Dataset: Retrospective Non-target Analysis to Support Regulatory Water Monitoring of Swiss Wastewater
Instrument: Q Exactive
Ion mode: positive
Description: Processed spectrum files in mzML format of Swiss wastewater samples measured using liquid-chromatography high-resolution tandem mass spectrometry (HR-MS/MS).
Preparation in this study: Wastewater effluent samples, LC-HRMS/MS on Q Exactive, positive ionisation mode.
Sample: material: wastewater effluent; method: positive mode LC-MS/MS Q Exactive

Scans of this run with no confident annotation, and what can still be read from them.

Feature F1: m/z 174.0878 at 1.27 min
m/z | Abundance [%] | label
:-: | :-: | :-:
60.056 | 13 | 
70.065 | 28 | C4H8N+
71.049 | 36 | C4H7O+
84.960 | 27 | 
95.976 | 11 | 
97.065 | 12 | 
109.914 | 12 | 
113.071 | 23 | C5H9N2O+ (CH3NO2 lost)
114.072 | 12 | 
117.055 | 14 | C5H9O3+ (CH3N3 lost)
117.980 | 21 | 
130.098 | 100 | C5H12N3O+ (CO2 lost)
134.081 | 19 | C5H12NO3+ (CN2 lost)
149.013 | 12 | 
159.077 | 45 | 
Tentative composition C6H12N3O3+.
Structure candidates for C6H11N3O3 [M+H]+, most likely first: 2-oxoarginine, N=C(N)NCCCC(=O)C(=O)O 0.33; something else 0.67

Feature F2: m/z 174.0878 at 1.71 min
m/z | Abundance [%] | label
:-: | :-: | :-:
59.927 | 10 | 
60.056 | 18 | 
70.065 | 17 | C4H8N+
71.049 | 30 | C4H7O+
84.960 | 28 | 
109.020 | 11 | 
113.071 | 14 | C5H9N2O+ (CH3NO2 lost)
113.954 | 13 | 
117.981 | 13 | 
130.098 | 100 | C5H12N3O+ (CO2 lost)
134.081 | 18 | C5H12NO3+ (CN2 lost)
158.081 | 14 | 
159.078 | 23 | 
Tentative composition C6H12N3O3+.
Structure candidates for C6H11N3O3 [M+H]+, most likely first: 2-oxoarginine, N=C(N)NCCCC(=O)C(=O)O 0.33; something else 0.67

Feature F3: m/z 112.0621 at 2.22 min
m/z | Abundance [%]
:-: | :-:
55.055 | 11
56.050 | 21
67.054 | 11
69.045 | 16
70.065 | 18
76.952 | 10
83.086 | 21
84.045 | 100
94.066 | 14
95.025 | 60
The ion is C3H6N5+.

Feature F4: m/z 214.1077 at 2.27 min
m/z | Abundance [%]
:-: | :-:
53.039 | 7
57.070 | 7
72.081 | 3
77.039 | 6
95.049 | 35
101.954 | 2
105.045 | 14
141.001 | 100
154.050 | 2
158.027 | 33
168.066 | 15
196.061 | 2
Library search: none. No formula scored well. Losses from the precursor: C2H6O to 168.066. Low-mass fragments fit 168.066 C8H10NO3+, 105.045 C6H5N2+, 95.049 C6H7O+, 77.039 C6H5+, 57.070 C4H9+, 53.039 C4H5+.

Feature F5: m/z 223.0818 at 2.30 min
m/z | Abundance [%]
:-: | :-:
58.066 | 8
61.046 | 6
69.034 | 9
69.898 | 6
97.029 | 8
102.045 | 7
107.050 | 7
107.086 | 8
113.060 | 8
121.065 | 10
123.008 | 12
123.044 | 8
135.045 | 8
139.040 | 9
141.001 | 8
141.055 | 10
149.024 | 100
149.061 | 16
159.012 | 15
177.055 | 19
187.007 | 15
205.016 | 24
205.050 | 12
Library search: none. No formula scored well. Low-mass fragments fit 113.060 C6H9O2+, 69.034 C4H5O+, 58.066 C3H8N+.

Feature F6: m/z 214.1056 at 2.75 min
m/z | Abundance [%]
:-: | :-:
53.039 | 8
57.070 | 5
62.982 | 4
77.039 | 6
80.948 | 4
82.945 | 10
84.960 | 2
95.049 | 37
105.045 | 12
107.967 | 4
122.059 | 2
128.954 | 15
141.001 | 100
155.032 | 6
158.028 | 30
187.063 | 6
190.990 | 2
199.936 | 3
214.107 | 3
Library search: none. No formula scored well. Low-mass fragments fit 105.045 C6H5N2+, 77.039 C6H5+, 57.070 C4H9+.

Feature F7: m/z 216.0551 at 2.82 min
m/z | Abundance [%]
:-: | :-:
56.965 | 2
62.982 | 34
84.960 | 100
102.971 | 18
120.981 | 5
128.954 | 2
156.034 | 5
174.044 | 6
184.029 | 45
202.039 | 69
Likely calcium adduct ion: CaC7H14NO4+.

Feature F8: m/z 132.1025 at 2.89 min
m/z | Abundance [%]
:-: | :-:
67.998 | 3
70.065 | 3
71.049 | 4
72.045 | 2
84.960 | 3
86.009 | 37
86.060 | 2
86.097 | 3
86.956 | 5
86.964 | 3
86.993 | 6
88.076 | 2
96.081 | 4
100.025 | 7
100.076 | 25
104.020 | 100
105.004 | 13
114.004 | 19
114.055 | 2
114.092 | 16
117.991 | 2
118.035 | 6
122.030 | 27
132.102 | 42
Ion C6H14NO2+, likely [M+H]+ of C6H13NO2; structure open. Much of the strong signal is not assigned to this ion.

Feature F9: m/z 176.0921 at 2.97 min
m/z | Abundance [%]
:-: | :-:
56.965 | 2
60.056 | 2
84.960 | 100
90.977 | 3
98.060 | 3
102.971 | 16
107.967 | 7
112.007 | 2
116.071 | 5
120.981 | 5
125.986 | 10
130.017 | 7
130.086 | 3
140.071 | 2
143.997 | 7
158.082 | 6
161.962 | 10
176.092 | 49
Tentative composition C7H14NO4+. This spectrum alone may not be enough to confirm it. Much of the strong signal is not assigned to this ion.

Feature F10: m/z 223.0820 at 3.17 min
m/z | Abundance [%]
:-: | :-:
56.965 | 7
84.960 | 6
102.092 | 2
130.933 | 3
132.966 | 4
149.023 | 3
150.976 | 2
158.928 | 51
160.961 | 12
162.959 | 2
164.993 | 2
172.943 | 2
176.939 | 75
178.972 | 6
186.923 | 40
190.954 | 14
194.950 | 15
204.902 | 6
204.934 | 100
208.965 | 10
Reads as inorganic or metal-containing ion.

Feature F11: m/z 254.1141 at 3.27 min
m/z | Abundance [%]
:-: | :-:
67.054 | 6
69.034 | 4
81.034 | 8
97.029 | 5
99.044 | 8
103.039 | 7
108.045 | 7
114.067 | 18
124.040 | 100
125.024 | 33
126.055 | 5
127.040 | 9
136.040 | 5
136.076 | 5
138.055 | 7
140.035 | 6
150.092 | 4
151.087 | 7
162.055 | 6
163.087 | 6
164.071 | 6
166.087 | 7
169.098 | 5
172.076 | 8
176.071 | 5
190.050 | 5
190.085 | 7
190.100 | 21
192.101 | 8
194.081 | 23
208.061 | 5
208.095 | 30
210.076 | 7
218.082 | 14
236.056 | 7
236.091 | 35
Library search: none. No formula scored well. Low-mass fragments fit 166.087 C9H12NO2+, 151.087 C8H11N2O+, 140.035 C6H6NO3+, 138.055 C7H8NO2+, 127.040 C6H7O3+, 125.024 C6H5O3+, 124.040 C6H6NO2+, 114.067 C4H8N3O+, 108.045 C6H6NO+, 103.039 C4H7O3+, 99.044 C5H7O2+, 81.034 C5H5O+, 67.054 C5H7+.

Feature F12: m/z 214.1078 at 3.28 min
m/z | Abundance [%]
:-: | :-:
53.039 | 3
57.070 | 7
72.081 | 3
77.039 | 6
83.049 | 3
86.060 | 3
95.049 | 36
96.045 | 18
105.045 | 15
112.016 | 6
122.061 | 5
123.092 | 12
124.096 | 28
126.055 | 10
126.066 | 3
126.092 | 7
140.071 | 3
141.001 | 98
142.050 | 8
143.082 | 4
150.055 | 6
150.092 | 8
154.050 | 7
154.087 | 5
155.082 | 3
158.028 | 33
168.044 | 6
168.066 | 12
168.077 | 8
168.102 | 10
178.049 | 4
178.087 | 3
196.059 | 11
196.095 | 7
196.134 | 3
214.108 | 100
Tentative composition C10H16NO4+. This spectrum alone may not be enough to confirm it.

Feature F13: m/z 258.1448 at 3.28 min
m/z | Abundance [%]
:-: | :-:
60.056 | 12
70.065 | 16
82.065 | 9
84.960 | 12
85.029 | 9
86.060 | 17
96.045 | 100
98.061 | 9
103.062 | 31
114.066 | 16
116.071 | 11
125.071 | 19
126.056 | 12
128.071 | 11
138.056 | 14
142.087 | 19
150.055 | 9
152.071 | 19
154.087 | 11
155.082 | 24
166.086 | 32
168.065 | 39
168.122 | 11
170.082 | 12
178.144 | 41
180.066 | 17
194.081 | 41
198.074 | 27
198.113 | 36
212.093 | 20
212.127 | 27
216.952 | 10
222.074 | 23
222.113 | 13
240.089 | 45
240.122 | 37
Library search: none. No formula scored well. Low-mass fragments fit 170.082 C8H12NO3+, 155.082 C7H11N2O2+, 154.087 C8H12NO2+, 152.071 C8H10NO2+, 142.087 C7H12NO2+, 138.056 C7H8NO2+, 128.071 C6H10NO2+, 126.056 C6H8NO2+, 125.071 C6H9N2O+, 116.071 C5H10NO2+, 114.066 C4H8N3O+, 98.061 C5H8NO+, 96.045 C5H6NO+, 86.060 C4H8NO+, 85.029 C4H5O2+, 82.065 C5H8N+, 70.065 C4H8N+. Commonly read as 70.065 (proline immonium), though other structures fit.

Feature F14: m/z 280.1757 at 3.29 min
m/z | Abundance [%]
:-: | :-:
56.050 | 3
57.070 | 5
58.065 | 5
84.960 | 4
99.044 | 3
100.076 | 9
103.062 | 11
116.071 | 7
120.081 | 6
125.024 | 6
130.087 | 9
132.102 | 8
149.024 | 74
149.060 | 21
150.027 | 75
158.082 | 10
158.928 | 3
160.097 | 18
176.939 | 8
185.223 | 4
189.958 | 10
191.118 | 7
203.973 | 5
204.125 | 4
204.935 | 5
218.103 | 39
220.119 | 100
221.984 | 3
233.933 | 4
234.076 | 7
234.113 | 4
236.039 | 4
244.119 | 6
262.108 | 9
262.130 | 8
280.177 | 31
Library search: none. No formula scored well. Low-mass fragments fit 160.097 C7H14NO3+, 132.102 C6H14NO2+, 130.087 C6H12NO2+, 116.071 C5H10NO2+, 100.076 C5H10NO+, 57.070 C4H9+.

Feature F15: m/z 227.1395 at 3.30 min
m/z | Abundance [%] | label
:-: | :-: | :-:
84.960 | 3 | 
98.060 | 3 | C5H8NO+
98.097 | 3 | C6H12N+
109.076 | 2 | 
121.066 | 2 | C8H9O+
123.091 | 3 | C7H11N2+
130.050 | 8 | C5H8NO3+ (C6H11N lost)
135.081 | 2 | 
137.108 | 59 | C8H13N2+ (C3H6O3 lost)
139.087 | 2 | C7H11N2O+ (C4H8O2 lost)
149.072 | 2 | 
153.055 | 4 | C8H9O3+ (C3H10N2 lost)
155.082 | 4 | C7H11N2O2+ (C4H8O lost)
158.928 | 6 | 
162.922 | 3 | 
163.040 | 2 | 
163.076 | 4 | C10H11O2+ (CH8N2O lost)
163.087 | 4 | C9H11N2O+ (C2H8O2 lost)
165.067 | 6 | C8H9N2O2+ (C3H10O lost)
167.070 | 2 | C9H11O3+ (C2H8N2 lost)
167.081 | 10 | C8H11N2O2+ (C3H8O lost)
176.939 | 10 | 
180.931 | 8 | 
181.085 | 3 | 
181.098 | 16 | C9H13N2O2+ (C2H6O lost)
182.094 | 3 | 
183.077 | 2 | C8H11N2O3+ (C3H8 lost)
185.093 | 2 | C8H13N2O3+ (C3H6 lost)
190.917 | 4 | 
194.905 | 5 | 
194.950 | 3 | 
208.927 | 9 | 
209.093 | 26 | 
209.129 | 2 | 
212.915 | 3 | 
227.140 | 100 | precursor
Tentative composition C11H19N2O3+. This ion alone may not settle the call.

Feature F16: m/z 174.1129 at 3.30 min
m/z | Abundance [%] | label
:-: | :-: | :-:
58.065 | 19 | C3H8N+
59.050 | 7 | C3H7O+
60.056 | 28 | 
70.065 | 5 | C4H8N+
72.045 | 5 | C3H6NO+
72.081 | 35 | C4H10N+
84.081 | 4 | C5H10N+ (C3H6O3 lost)
84.960 | 100 | 
86.060 | 6 | C4H8NO+ (C4H8O2 lost)
88.076 | 7 | C4H10NO+ (C4H6O2 lost)
97.029 | 6 | C5H5O2+ (C3H11NO lost)
98.060 | 18 | C5H8NO+ (C3H8O2 lost)
98.071 | 5 | 
99.044 | 8 | C5H7O2+ (C3H9NO lost)
102.092 | 6 | C5H12NO+ (C3H4O2 lost)
102.971 | 12 | 
104.071 | 4 | C4H10NO2+ (C4H6O lost)
112.076 | 6 | C6H10NO+ (C2H6O2 lost)
113.954 | 6 | 
114.091 | 4 | C6H12NO+ (C2H4O2 lost)
115.039 | 5 | C5H7O3+ (C3H9N lost)
116.071 | 10 | C5H10NO2+ (C3H6O lost)
118.087 | 46 | C5H12NO2+ (C3H4O lost)
120.981 | 5 | 
125.986 | 9 | 
130.087 | 11 | C6H12NO2+ (C2H4O lost)
130.098 | 10 | 
140.071 | 7 | C7H10NO2+ (CH6O lost)
140.107 | 9 | 
143.997 | 7 | 
146.081 | 11 | C6H12NO3+ (C2H4 lost)
157.944 | 8 | 
158.082 | 36 | C7H12NO3+ (CH4 lost)
158.093 | 6 | 
158.118 | 15 | 
161.962 | 20 | 
Ion C8H16NO3+, likely [M+H]+ of C8H15NO3; structure open.
